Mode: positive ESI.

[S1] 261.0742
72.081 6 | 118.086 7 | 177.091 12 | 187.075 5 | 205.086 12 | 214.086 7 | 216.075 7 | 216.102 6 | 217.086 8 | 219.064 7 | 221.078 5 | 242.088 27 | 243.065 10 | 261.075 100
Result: Losses from the precursor: C2H2O to 219.064, CO2 to 217.086, C2H2O3 to 187.075. Small ions: 118.086 C5H12NO2+, 72.081 C4H10N+. It comes off at 2.5 min.

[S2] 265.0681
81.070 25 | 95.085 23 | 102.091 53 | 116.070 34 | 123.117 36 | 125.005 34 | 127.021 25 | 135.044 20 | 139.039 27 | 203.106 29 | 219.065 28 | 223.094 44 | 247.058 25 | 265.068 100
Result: Losses from the precursor: H2O to 247.058. Small ions: 139.039 C7H7O3+, 116.070 C5H10NO2+, 102.091 C5H12NO+, 95.085 C7H11+, 81.070 C6H9+. It comes off at 2.4 min.

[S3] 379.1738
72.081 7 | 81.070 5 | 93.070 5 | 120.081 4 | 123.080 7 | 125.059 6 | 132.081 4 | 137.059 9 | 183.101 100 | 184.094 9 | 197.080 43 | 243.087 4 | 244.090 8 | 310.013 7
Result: C20H27O7+; most likely C20H26O7 as [M+H]+. No structure assigned. It comes off at 2.7 min.
Structure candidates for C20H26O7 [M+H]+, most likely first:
  CC(=O)CC1CCCC=CC(=O)OC(CC(C)=O)CCC(=O)C=CC(=O)O1 (in silico), p=0.21
  not listed, p=0.79
Peaks:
  197.080 C10H13O4+ (loss of C10H14O3)
  183.101 C10H15O3+ (loss of C10H12O4)
  137.059 C8H9O2+
  125.059 C7H9O2+
  123.080 C8H11O+
  93.070 C7H9+
  81.070 C6H9+

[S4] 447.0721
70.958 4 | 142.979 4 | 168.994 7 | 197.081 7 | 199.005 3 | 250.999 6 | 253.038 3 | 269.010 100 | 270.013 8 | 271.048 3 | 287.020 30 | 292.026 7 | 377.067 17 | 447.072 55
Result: Tentative formulas, best first: C16H20ClN4O7S+ 0.08. It comes off at 2.7 min.

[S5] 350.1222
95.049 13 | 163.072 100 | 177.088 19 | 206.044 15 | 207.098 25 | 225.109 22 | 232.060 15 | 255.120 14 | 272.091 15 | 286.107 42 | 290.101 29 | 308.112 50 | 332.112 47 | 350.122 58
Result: C17H20NO7+; most likely C17H19NO7 as [M+H]+. No structure assigned. It comes off at 3.0 min.
Peaks:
  350.122 C17H20NO7+ (precursor)
  332.112 C17H18NO6+ (loss of H2O)
  308.112 C15H18NO6+ (loss of C2H2O)
  290.101 C15H16NO5+ (loss of C2H4O2)
  286.107 C16H16NO4+ (loss of CH2O2 + H2O)
  272.091 C15H14NO4+ (loss of C2H6O3)
  232.060 C12H10NO4+ (loss of C5H10O3)
  206.044 C10H8NO4+ (loss of C7H12O3)
  95.049 C6H7O+

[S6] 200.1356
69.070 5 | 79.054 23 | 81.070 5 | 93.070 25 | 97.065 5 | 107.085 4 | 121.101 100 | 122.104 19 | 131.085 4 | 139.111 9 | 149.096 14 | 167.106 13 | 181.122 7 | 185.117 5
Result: C11H19O3+; most likely C11H18O3 as [M+H]+. No structure assigned. The selected precursor is its M+1 isotope peak. It comes off at 2.7 min.

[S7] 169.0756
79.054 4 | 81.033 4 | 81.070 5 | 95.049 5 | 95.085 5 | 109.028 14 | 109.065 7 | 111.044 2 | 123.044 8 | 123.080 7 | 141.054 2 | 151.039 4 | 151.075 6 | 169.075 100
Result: Unassigned. It comes off at 2.6 min.

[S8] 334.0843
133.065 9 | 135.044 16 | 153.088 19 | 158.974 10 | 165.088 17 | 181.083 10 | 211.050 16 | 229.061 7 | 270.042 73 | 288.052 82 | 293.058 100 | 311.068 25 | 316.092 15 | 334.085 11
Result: Unknown. It comes off at 2.5 min.

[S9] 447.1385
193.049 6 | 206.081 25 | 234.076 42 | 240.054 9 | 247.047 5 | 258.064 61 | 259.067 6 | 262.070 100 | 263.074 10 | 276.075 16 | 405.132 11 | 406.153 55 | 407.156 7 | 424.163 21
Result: Likely Trichodermamide C, COc1ccc2cc(N(C)C(=O)C3=NOC4C(O)C=CC(O)C4(O)C3)c(=O)oc2c1OC or a close isomer (C21H22N2O9, [M+H]+). Class: Coumarins and derivatives. It comes off at 3.3 min.
Structure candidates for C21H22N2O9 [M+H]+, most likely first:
  Trichodermamide C, COc1ccc2cc(N(C)C(=O)C3=NOC4C(O)C=CC(O)C4(O)C3)c(=O)oc2c1OC, p=0.46
  COc1ccc2cc(N(C)C(=O)C3=NOC4C(O)C(O)C=CC4(O)C3)c(=O)oc2c1OC (in silico), p=0.03
  not listed, p=0.51
Peaks:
  262.070 C13H12NO5+ (loss of C8H11NO4)
  234.076 C12H12NO4+
  206.081 C11H12NO3+
  193.049 C10H9O4+

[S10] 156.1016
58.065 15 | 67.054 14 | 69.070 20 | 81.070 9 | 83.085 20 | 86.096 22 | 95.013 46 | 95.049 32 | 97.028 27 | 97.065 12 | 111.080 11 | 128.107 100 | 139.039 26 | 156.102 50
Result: [M+H]+ of C8H13NO2; a weak lead is Bemegride, CCC1(C)CC(=O)NC(=O)C1 or something close to it. It comes off at 3.0 min.
Structure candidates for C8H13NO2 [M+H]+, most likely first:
  Bemegride, CCC1(C)CC(=O)NC(=O)C1, p=0.35
  3,3-diethylpyrrolidine-2,5-dione, CCC1(CC)CC(=O)NC1=O, p=0.05
  not listed, p=0.60
Peaks:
  156.102 C8H14NO2+ (precursor)
  128.107 C7H14NO+ (loss of CO)
  111.080 C7H11O+ (loss of CH3NO)
  97.065 C6H9O+ (loss of C2H5NO)
  97.028 C5H5O2+ (loss of C3H9N)
  95.049 C6H7O+ (loss of C2H7NO)
  86.096 C5H12N+ (loss of C3H2O2)
  83.085 C6H11+ (loss of C2H3NO2)
  81.070 C6H9+ (loss of C2H5NO2)
  69.070 C5H9+ (loss of C3H5NO2)
  67.054 C5H7+ (loss of C3H7NO2)
  58.065 C3H8N+ (loss of C5H6O2)

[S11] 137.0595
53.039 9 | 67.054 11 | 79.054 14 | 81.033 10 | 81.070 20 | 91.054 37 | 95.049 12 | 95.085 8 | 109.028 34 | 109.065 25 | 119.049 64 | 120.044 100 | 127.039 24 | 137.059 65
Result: Composition C8H9O2+; not identified further. It comes off at 3.1 min.
Peaks:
  137.059 C8H9O2+ (precursor)
  119.049 C8H7O+ (loss of H2O)
  109.065 C7H9O+ (loss of CO)
  109.028 C6H5O2+ (loss of C2H4)
  95.049 C6H7O+ (loss of C2H2O)
  91.054 C7H7+ (loss of CH2O2)
  81.070 C6H9+ (loss of C2O2)
  81.033 C5H5O+ (loss of C3H4O)
  79.054 C6H7+ (loss of C2H2O2)
  67.054 C5H7+ (loss of C3H2O2)
  53.039 C4H5+ (loss of C4H4O2)

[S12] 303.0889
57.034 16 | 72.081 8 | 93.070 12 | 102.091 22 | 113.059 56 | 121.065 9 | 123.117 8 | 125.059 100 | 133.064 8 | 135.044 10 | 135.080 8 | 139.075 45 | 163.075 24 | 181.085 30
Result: Small ions: 135.080 C9H11O+, 125.059 C7H9O2+, 123.117 C9H15+, 121.065 C8H9O+, 113.059 C6H9O2+, 102.091 C5H12NO+, 93.070 C7H9+, 72.081 C4H10N+, 57.034 C3H5O+. Tentative formulas, best first: C16H16ClN2O2+ 0.48. It comes off at 2.5 min.

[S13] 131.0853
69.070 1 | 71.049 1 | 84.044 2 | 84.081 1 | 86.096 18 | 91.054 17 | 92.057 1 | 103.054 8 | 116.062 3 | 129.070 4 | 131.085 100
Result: Losses from the precursor: C2H4 to 103.054. Small ions: 129.070 C10H9+, 103.054 C8H7+, 91.054 C7H7+. Often a marker: 91.054 (benzyl or tropylium); isomers are possible. It comes off at 3.2 min.

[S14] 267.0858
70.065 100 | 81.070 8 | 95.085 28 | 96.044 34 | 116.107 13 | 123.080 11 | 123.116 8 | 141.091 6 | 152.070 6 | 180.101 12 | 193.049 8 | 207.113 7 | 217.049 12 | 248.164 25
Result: Small ions: 141.091 C8H13O2+, 123.080 C8H11O+, 116.107 C6H14NO+, 96.044 C5H6NO+, 95.085 C7H11+, 81.070 C6H9+, 70.065 C4H8N+. Often a marker: 70.065 (proline immonium); isomers are possible. It comes off at 3.1 min.

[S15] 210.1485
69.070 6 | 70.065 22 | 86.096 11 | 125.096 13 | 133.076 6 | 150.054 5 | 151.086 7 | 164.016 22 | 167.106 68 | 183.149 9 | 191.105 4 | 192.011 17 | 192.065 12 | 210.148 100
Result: Composition C12H20NO2+; not identified further. A better scan would help confirm this. It comes off at 2.6 min.
Peaks:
  210.148 C12H20NO2+ (precursor)
  167.106 C10H15O2+ (loss of C2H5N)
  125.096 C8H13O+ (loss of C4H7NO)
  86.096 C5H12N+ (loss of C7H8O2)
  70.065 C4H8N+ (loss of C8H12O2)
  69.070 C5H9+ (loss of C7H11NO2)

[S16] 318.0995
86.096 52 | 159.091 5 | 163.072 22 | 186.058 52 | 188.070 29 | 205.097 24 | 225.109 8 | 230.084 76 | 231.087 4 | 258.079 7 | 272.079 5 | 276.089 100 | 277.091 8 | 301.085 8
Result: Losses from the precursor: C2H2O to 276.089, C5H8O4 to 186.058. Small ions: 86.096 C5H12N+. Often a marker: 86.096 (leucine or isoleucine immonium); isomers are possible. It comes off at 3.1 min.

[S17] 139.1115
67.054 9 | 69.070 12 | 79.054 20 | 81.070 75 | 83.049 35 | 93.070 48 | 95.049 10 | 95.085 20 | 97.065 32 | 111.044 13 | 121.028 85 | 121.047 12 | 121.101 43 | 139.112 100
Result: C9H15O+; most likely C9H14O as [M+H]+. No structure assigned. It comes off at 2.8 min.
Peaks:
  139.112 C9H15O+ (precursor)
  121.101 C9H13+ (loss of H2O)
  97.065 C6H9O+ (loss of C3H6)
  95.085 C7H11+ (loss of C2H4O)
  95.049 C6H7O+ (loss of C3H8)
  93.070 C7H9+ (loss of C2H6O)
  83.049 C5H7O+ (loss of C4H8)
  81.070 C6H9+ (loss of C3H6O)
  79.054 C6H7+ (loss of C3H8O)
  69.070 C5H9+ (loss of C4H6O)
  67.054 C5H7+ (loss of C4H8O)

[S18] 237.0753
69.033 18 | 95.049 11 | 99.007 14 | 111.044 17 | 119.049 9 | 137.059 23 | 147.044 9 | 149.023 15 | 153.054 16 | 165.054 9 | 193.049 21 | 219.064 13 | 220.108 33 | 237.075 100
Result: C12H13O5+; most likely C12H12O5 as [M+H]+. No structure assigned. It comes off at 2.6 min.
Structure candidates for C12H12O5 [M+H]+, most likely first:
  Radicinin, CC=Cc1cc2c(c(=O)o1)C(=O)C(O)C(C)O2, p=0.21
  CC1CC(=O)c2c(cc(C3OC3C)oc2=O)O1 (in silico), p=0.03
  not listed, p=0.76
Peaks:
  237.075 C12H13O5+ (precursor)
  219.064 C12H11O4+ (loss of H2O)
  193.049 C10H9O4+ (loss of C2H4O)
  165.054 C9H9O3+ (loss of C3H4O2)
  153.054 C8H9O3+ (loss of C4H4O2)
  149.023 C8H5O3+ (loss of C4H8O2)
  147.044 C9H7O2+ (loss of C3H6O3)
  137.059 C8H9O2+ (loss of C4H4O3)
  119.049 C8H7O+ (loss of C4H6O4)
  111.044 C6H7O2+ (loss of C6H6O3)
  99.007 C4H3O3+ (loss of C8H10O2)
  95.049 C6H7O+ (loss of C6H6O4)
  69.033 C4H5O+ (loss of C8H8O4)

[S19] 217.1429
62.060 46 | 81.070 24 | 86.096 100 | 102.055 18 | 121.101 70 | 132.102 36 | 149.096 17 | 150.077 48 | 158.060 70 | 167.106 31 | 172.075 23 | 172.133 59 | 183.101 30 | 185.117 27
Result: Losses from the precursor: CH4O to 185.117. Small ions: 172.133 C9H18NO2+, 86.096 C5H12N+, 81.070 C6H9+. Often a marker: 86.096 (leucine or isoleucine immonium); isomers are possible. It comes off at 2.8 min.

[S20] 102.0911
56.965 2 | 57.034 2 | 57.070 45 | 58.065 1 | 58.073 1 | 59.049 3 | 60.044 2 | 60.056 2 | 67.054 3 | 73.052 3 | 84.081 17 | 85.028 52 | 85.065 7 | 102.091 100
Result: Composition C5H12NO+; not identified further. It comes off at 2.9 min.
Peaks:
  102.091 C5H12NO+ (precursor)
  85.065 C5H9O+ (loss of NH3)
  84.081 C5H10N+ (loss of H2O)
  67.054 C5H7+ (loss of H2O + NH3)
  60.044 C2H6NO+ (loss of C3H6)
  59.049 C3H7O+ (loss of C2H5N)
  57.070 C4H9+ (loss of CH3NO)
  57.034 C3H5O+ (loss of C2H7N)

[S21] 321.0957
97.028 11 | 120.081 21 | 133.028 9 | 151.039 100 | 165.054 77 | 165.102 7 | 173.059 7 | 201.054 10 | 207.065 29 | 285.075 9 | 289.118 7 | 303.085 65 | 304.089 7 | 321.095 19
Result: Losses from the precursor: H2O to 303.085. Small ions: 165.102 C9H13N2O+, 120.081 C8H10N+, 97.028 C5H5O2+. Often a marker: 120.081 (phenylalanine immonium); isomers are possible. Tentative formulas, best first: C13H19N2NaO4P+ 0.09. It comes off at 2.8 min.

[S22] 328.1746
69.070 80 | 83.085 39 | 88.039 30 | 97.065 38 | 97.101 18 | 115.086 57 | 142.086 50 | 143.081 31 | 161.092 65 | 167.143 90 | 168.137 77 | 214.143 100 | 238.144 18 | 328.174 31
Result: Ion formula probably C16H26NO6+. It comes off at 3.2 min.
Peaks:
  328.174 C16H26NO6+ (precursor)
  238.144 C13H20NO3+ (loss of C3H6O3)
  214.143 C11H20NO3+ (loss of C5H6O3)
  168.137 C10H18NO+ (loss of C6H8O5)
  167.143 C11H19O+ (loss of C5H7NO5)
  142.086 C7H12NO2+ (loss of C9H14O4)
  97.101 C7H13+
  97.065 C6H9O+
  88.039 C3H6NO2+
  83.085 C6H11+
  69.070 C5H9+

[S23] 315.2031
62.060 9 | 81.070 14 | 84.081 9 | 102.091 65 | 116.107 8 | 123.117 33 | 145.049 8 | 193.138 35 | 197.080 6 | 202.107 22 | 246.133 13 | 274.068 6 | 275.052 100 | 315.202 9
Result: Small ions: 123.117 C9H15+, 116.107 C6H14NO+, 102.091 C5H12NO+, 84.081 C5H10N+, 81.070 C6H9+, 62.060 C2H8NO+. It comes off at 2.7 min.

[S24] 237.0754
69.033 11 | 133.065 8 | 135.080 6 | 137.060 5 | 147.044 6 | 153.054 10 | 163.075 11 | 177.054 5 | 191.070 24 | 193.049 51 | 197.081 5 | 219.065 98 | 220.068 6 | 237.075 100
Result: Tentatively Radicinin, CC=Cc1cc2c(c(=O)o1)C(=O)C(O)C(C)O2 (C12H12O5, [M+H]+). Class: Organooxygen compounds. It comes off at 3.3 min.
Structure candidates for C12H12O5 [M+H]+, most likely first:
  Radicinin, CC=Cc1cc2c(c(=O)o1)C(=O)C(O)C(C)O2, p=0.64
  not listed, p=0.36
Peaks:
  237.075 C12H13O5+ (precursor)
  219.065 C12H11O4+ (loss of H2O)
  193.049 C10H9O4+ (loss of C2H4O)
  191.070 C11H11O3+ (loss of CH2O2)
  177.054 C10H9O3+ (loss of C2H4O2)
  163.075 C10H11O2+ (loss of C2H2O3)
  153.054 C8H9O3+ (loss of C4H4O2)
  147.044 C9H7O2+ (loss of C3H6O3)
  137.060 C8H9O2+ (loss of C4H4O3)
  135.080 C9H11O+ (loss of C3H2O4)
  133.065 C9H9O+ (loss of C3H4O4)
  69.033 C4H5O+ (loss of C8H8O4)

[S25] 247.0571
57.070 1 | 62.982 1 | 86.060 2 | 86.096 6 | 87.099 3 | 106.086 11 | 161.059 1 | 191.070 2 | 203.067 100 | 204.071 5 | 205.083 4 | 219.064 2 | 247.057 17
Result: Ion formula probably C11H12NaO5+. It comes off at 2.6 min.
Peaks:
  247.057 C11H12NaO5+ (precursor)
  203.067 C10H12NaO3+ (loss of CO2)

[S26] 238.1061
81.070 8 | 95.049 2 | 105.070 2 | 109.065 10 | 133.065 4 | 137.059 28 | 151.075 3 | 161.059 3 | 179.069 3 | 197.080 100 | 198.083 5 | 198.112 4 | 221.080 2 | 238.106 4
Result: Ion formula probably C12H16NO4+. It comes off at 2.7 min.
Peaks:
  238.106 C12H16NO4+ (precursor)
  197.080 C10H13O4+ (loss of C2H3N)
  137.059 C8H9O2+ (loss of C4H7NO2)
  109.065 C7H9O+ (loss of C5H7NO3)
  81.070 C6H9+ (loss of C6H7NO4)

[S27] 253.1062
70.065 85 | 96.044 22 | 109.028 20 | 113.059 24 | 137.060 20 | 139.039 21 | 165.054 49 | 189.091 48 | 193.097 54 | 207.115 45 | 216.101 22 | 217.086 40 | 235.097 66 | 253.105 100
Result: Losses from the precursor: H2O to 235.097, 2 H2O to 217.086, CH2O2 + H2O to 189.091. Small ions: 139.039 C7H7O3+, 137.060 C8H9O2+, 113.059 C6H9O2+, 109.028 C6H5O2+, 96.044 C5H6NO+, 70.065 C4H8N+. Often a marker: 70.065 (proline immonium); isomers are possible. It comes off at 3.1 min.

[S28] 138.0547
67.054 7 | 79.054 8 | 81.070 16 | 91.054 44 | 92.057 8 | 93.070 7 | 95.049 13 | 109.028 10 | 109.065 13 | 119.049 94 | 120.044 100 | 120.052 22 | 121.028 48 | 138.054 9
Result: Composition C7H8NO2+; not identified further. It comes off at 2.4 min.

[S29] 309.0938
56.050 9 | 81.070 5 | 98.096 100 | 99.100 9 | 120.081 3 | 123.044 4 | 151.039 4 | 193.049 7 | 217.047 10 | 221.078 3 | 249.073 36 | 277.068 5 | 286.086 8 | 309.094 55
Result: C13H18NaO7+; most likely C13H18O7 as [M+Na]+. No structure assigned. It comes off at 2.8 min.

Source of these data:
Mass spectrometer: Q Exactive
Preparation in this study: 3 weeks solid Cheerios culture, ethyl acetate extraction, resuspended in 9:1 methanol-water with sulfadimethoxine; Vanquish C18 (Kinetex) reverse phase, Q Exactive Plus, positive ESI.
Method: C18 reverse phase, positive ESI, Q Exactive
Run type: pooled QC
Project: Chemical and Genetic Fungal Diversity
